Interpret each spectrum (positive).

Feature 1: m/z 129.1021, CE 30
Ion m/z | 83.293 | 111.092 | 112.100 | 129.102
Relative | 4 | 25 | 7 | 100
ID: Likely formula C6H12N2O ([M+H]+, ion C6H13N2O+). Confidence 0.88. It comes off at 8 s.
Peak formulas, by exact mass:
  129.102 = C6H13N2O+ precursor
  111.092 = C6H11N2+ (H2O lost)

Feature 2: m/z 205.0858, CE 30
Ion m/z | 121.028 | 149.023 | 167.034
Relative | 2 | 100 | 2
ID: The ion is C12H13O3+. Confidence 0.99. It comes off at 10 s.
Peak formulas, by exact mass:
  149.023 = C8H5O3+ (C4H8 lost)

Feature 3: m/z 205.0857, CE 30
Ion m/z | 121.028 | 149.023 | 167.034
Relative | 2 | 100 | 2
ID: The ion is C12H13O3+. Confidence 0.98. It comes off at 13 s.
Peak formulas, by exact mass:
  149.023 = C8H5O3+ (C4H8 lost)

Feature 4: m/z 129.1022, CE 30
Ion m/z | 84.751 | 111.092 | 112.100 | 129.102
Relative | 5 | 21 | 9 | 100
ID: Likely formula C6H12N2O ([M+H]+, ion C6H13N2O+). Confidence 0.88. It comes off at 17 s.
Peak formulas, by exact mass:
  129.102 = C6H13N2O+ precursor
  111.092 = C6H11N2+ (H2O lost)

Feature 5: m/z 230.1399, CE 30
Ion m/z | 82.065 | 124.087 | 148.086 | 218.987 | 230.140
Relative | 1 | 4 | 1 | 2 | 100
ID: The ion is C12H16N5+. Class: Diazines. A better scan would help confirm this. Confidence 0.92. It comes off at 19 s.
Peak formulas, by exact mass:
  230.140 = C12H16N5+ precursor
  148.086 = C8H10N3+ (C4H6N2 lost)
  124.087 = C6H10N3+
  82.065 = C5H8N+

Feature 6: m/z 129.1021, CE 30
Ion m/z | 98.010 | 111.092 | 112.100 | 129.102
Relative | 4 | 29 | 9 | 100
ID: Likely formula C6H12N2O ([M+H]+, ion C6H13N2O+). Confidence 0.87. It comes off at 20 s.
Peak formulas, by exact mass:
  129.102 = C6H13N2O+ precursor
  111.092 = C6H11N2+ (H2O lost)

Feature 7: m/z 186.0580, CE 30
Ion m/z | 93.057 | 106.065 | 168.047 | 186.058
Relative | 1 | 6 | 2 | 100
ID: Tentative composition C8H12NO2S+. This spectrum alone may not be enough to confirm it. Confidence 0.61. It comes off at 20 s.
Peak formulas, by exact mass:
  186.058 = C8H12NO2S+ precursor
  168.047 = C8H10NOS+ (H2O lost)
  106.065 = C7H8N+ (CH4O2S lost)
  93.057 = C6H7N+•

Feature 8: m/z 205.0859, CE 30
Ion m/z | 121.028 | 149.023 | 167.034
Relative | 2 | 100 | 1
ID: The ion is C12H13O3+. Confidence 0.98. It comes off at 21 s.
Peak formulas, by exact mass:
  149.023 = C8H5O3+ (C4H8 lost)

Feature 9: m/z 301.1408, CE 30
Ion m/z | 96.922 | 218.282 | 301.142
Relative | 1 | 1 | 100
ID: The ion is C16H22NaO4+. This ion alone may not settle the call. It comes off at 23 s.

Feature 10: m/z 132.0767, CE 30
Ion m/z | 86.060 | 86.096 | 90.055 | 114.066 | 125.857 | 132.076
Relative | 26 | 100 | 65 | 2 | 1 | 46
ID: The ion is C4H10N3O2+. The spectrum may be mixed. It comes off at 23 s.

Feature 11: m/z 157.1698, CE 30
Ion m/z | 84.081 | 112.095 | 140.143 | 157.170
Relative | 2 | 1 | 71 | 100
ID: Likely formula C9H20N2 ([M+H]+, ion C9H21N2+). Confidence 0.89. It comes off at 24 s.
Peak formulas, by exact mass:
  157.170 = C9H21N2+ precursor
  140.143 = C9H18N+ (NH3 lost)

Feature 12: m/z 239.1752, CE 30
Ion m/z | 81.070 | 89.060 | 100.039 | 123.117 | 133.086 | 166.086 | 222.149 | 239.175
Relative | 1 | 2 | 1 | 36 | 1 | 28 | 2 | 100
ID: Tentatively 1-(2,2,6,6-tetramethylpiperidin-4-yl)pyrrolidine-2,5-dione, CC1(C)CC(N2C(=O)CCC2=O)CC(C)(C)N1 (C13H22N2O2, [M+H]+). Confidence 0.54. It comes off at 24 s.
Peak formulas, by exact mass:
  239.175 = C13H23N2O2+ precursor
  222.149 = C13H20NO2+ (NH3 lost)
  166.086 = C9H12NO2+ (C4H11N lost)
  123.117 = C9H15+
Chance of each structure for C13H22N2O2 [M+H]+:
  54% 1-(2,2,6,6-tetramethylpiperidin-4-yl)pyrrolidine-2,5-dione, CC1(C)CC(N2C(=O)CCC2=O)CC(C)(C)N1
  46% none of these

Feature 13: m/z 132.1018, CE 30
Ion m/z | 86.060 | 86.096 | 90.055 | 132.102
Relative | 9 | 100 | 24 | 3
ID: Tentatively Leucine, CC(C)CC(N)C(=O)O or a related isomer (C6H13NO2, [M+H]+). Class: Carboxylic acids and derivatives. Confidence 0.55. It comes off at 24 s.
Peak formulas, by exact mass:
  132.102 = C6H14NO2+ precursor
  90.055 = C3H8NO2+ (C3H6 lost)
  86.096 = C5H12N+ (CH2O2 lost)
  86.060 = C4H8NO+ (C2H6O lost)
Chance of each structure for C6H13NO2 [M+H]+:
  55% Leucine, CC(C)CC(N)C(=O)O
  6% Isoleucine, CCC(C)C(N)C(=O)O
  39% none of these

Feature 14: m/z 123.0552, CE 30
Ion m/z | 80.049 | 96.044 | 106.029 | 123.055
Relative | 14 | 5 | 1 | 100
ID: [M+H]+ of C6H6N2O, probably Nicotinamide, NC(=O)c1cccnc1. Confidence 0.88. It comes off at 25 s.
Peak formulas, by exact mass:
  123.055 = C6H7N2O+ precursor
  106.029 = C6H4NO+ (NH3 lost)
  96.044 = C5H6NO+ (HCN lost)
  80.049 = C5H6N+ (HNCO lost)
Chance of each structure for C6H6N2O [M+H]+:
  88% Nicotinamide, NC(=O)c1cccnc1
  12% none of these

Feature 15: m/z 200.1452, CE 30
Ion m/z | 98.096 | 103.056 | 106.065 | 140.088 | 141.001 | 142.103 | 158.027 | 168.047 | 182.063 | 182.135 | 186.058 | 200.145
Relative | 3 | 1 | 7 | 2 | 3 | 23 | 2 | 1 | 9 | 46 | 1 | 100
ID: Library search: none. Formula: undetermined. Precursor loses H2O to 182.135. By mass alone: 106.065 C7H8N+, 98.096 C6H12N+. It comes off at 26 s.

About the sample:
Species: Homo sapiens
Mass spectrometer: Thermo Q Exactive HF hybrid Orbitrap
Study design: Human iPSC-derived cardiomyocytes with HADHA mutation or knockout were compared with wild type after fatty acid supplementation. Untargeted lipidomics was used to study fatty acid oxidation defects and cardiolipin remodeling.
Sample metadata: material: iPSC-derived cardiomyocytes; genotype: wild type; method: reversed phase C18, positive mode; treatment: fatty acid supplementation; time: 12 days; mass range: lowmz
Dataset: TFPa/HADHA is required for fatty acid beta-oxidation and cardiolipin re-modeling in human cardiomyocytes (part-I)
